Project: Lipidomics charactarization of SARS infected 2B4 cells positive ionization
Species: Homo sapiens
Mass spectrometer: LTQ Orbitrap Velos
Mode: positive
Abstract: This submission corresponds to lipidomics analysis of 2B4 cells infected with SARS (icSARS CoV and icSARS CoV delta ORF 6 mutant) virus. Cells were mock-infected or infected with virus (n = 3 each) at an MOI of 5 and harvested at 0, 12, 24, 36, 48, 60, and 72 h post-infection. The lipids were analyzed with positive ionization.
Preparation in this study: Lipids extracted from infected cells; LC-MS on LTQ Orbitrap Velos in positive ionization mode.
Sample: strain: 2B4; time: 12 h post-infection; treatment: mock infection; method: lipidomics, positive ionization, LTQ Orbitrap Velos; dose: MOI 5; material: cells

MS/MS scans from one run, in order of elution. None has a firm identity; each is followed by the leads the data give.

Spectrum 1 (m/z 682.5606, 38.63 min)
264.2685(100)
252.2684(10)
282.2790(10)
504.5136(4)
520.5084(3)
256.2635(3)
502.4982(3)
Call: Likely the lipid HexCer 34:1;O2 (C40H77NO8, [M+H-H2O]+).
Peaks:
  252.2684 = C17H34N+
  264.2685 = C18H34N+
  282.2790 = C18H36NO+
  504.5136 = C34H66NO+

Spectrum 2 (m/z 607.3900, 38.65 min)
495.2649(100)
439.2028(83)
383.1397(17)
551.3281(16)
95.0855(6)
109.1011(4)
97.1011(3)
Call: Likely formula C38H55O4P ([M+H]+, ion C38H56O4P+). Class: Organic phosphoric acids and derivatives.
Peaks:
  95.0855 = C7H11+
  383.1397 = C22H24O4P+
  439.2028 = C26H32O4P+
  495.2649 = C30H40O4P+
  551.3281 = C34H48O4P+ (loss of C4H8)
Structure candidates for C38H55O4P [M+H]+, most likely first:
  CC(C)(C)c1ccc(OP(=O)(Oc2ccc(C(C)(C)C)cc2C(C)(C)C)Oc2ccc(C(C)(C)C)cc2C(C)(C)C)cc1 (in silico), p=0.16
  (2-tert-butylphenyl) bis(2,4-ditert-butylphenyl) phosphate, CC(C)(C)c1ccc(OP(=O)(Oc2ccccc2C(C)(C)C)Oc2ccc(C(C)(C)C)cc2C(C)(C)C)c(C(C)(C)C)c1, p=0.04
  not listed, p=0.80

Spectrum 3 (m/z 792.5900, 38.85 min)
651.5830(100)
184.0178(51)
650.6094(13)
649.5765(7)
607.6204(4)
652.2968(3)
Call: Tentative composition C46H83NO7P+. This scan alone may not settle the call.
Peaks:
  650.6094 = C41H80NO4+
  651.5830 = C41H80O3P+
